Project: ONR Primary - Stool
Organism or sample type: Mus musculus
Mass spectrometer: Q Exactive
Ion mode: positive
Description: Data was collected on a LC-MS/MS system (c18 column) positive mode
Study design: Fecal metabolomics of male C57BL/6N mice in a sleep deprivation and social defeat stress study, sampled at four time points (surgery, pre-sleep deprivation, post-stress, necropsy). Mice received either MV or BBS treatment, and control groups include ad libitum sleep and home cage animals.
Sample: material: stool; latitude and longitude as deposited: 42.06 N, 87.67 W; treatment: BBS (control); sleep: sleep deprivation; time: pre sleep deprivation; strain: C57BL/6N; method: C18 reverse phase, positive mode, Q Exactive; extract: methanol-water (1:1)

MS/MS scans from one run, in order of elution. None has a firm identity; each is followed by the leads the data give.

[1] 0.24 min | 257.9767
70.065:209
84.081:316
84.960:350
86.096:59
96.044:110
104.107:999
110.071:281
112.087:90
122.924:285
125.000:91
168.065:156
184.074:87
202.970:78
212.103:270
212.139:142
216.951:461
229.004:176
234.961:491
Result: Likely inorganic or metal-containing ion. A better scan would help confirm this. (p = 0.78)

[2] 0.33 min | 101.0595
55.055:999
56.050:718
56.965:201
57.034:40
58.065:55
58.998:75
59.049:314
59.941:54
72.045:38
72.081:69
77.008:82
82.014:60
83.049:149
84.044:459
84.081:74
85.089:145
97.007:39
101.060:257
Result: C5H9O2+; most likely C5H8O2 as [M+H]+. No structure assigned.

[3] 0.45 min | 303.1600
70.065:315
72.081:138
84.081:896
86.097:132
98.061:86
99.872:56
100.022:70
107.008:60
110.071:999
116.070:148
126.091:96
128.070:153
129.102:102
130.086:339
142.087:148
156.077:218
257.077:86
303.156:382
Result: Small ions: 142.087 C7H12NO2+, 130.086 C6H12NO2+, 116.070 C5H10NO2+, 110.071 C5H8N3+, 98.061 C5H8NO+, 86.097 C5H12N+, 84.081 C5H10N+, 72.081 C4H10N+, 70.065 C4H8N+. Commonly read as 110.071 (histidine immonium), 84.081 (lysine or pipecolate immonium), 70.065 (proline immonium), though other structures fit.

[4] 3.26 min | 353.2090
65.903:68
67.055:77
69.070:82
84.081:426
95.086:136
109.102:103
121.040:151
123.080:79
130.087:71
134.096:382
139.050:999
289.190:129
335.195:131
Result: Small ions: 139.050 C6H7N2O2+, 134.096 C9H12N+, 130.087 C6H12NO2+, 109.102 C8H13+, 95.086 C7H11+, 84.081 C5H10N+, 69.070 C5H9+, 67.055 C5H7+. Commonly read as 84.081 (lysine or pipecolate immonium), though other structures fit.

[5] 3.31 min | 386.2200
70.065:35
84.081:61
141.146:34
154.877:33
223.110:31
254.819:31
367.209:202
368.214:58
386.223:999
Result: Small ions: 84.081 C5H10N+, 70.065 C4H8N+. Commonly read as 84.081 (lysine or pipecolate immonium), 70.065 (proline immonium), though other structures fit.

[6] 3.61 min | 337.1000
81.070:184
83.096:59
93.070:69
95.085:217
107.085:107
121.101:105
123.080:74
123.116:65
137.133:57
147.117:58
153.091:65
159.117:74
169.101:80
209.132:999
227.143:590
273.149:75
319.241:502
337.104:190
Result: Small ions: 169.101 C13H13+, 123.116 C9H15+, 121.101 C9H13+, 107.085 C8H11+, 95.085 C7H11+, 93.070 C7H9+, 81.070 C6H9+.

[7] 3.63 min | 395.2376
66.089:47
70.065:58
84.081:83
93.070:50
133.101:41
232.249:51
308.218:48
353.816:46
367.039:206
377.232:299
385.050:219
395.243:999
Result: Small ions: 133.101 C10H13+, 93.070 C7H9+, 84.081 C5H10N+, 70.065 C4H8N+. Commonly read as 84.081 (lysine or pipecolate immonium), 70.065 (proline immonium), though other structures fit.

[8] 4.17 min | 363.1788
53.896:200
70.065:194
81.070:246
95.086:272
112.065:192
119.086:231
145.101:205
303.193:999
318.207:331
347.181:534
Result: Small ions: 145.101 C11H13+, 95.086 C7H11+, 81.070 C6H9+, 70.065 C4H8N+. Commonly read as 70.065 (proline immonium), though other structures fit.

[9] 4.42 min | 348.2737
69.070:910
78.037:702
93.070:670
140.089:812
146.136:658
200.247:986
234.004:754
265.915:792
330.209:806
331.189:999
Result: Ion formula probably C18H38NO5+. A better scan would help confirm this.

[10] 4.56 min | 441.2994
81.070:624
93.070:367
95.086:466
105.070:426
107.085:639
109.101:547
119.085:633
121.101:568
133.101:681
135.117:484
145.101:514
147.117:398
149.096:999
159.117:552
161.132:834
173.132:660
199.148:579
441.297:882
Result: Small ions: 173.132 C13H17+, 161.132 C12H17+, 159.117 C12H15+, 149.096 C10H13O+, 147.117 C11H15+, 145.101 C11H13+, 135.117 C10H15+, 133.101 C10H13+, 121.101 C9H13+, 119.085 C9H11+, 109.101 C8H13+, 107.085 C8H11+, 105.070 C8H9+, 95.086 C7H11+, 93.070 C7H9+, 81.070 C6H9+.

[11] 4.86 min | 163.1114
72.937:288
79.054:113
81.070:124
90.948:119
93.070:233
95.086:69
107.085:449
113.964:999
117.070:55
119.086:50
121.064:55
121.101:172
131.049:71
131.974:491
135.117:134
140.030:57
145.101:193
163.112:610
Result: Ion formula probably C11H15O+.

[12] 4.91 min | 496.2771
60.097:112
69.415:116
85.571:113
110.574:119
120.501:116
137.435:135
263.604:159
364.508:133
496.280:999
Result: The ion is C26H39N3NaO5+. This ion alone may not settle the call.

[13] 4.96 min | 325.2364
67.055:561 <C5H7+>
81.070:855 <C6H9+>
93.070:418 <C7H9+>
95.085:932 <C7H11+>
97.101:284 <C7H13+>
105.070:329 <C8H9+>
107.085:506 <C8H11+>
109.101:631 <C8H13+>
119.086:455 <C9H11+>
121.101:691 <C9H13+>
133.101:363 <C10H13+ (C9H20O4 lost)>
153.091:340 <C9H13O2+ (C10H20O2 lost)>
159.117:343 <C12H15+ (C7H18O4 lost)>
169.101:332 <C13H13+ (C6H20O4 lost)>
275.200:788 <C18H27O2+ (CH6O2 lost)>
291.153:999
293.211:607 <C18H29O3+ (CH4O lost)>
303.162:318
Result: The ion is C19H33O4+. (p = 1.00)

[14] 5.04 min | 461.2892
81.070:179 <C6H9+>
95.086:184 <C7H11+>
121.101:180 <C9H13+>
126.022:184
133.101:99 <C10H13+>
145.100:78 <C11H13+>
147.116:74 <C11H15+>
157.101:69 <C12H13+>
183.116:68 <C14H15+>
185.132:74 <C14H17+>
203.180:168 <C15H23+>
213.163:188 <C16H21+>
231.173:540 <C16H23O+>
251.179:376 <C19H23+>
269.189:999 <C19H25O+ (C8H16O5 lost)>
301.180:407 <C19H25O3+ (C8H16O3 lost)>
337.251:194 <C24H33O+ (C3H8O5 lost)>
461.285:185 <precursor>
Result: C27H41O6+; most likely C27H40O6 as [M+H]+. No structure assigned. (p = 0.82)

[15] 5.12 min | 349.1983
62.901:67
69.070:108 <C5H9+>
71.086:77 <C5H11+>
79.054:85 <C6H7+>
91.912:140
92.046:65
105.070:82 <C8H9+>
130.907:66
290.718:85
318.767:74
331.187:107 <C18H28NaO4+ (H2O lost)>
349.196:999 <precursor>
Result: C18H30NaO5+; most likely C18H30O5 as [M+Na]+. No structure assigned. A better scan would help confirm this. (p = 0.75)
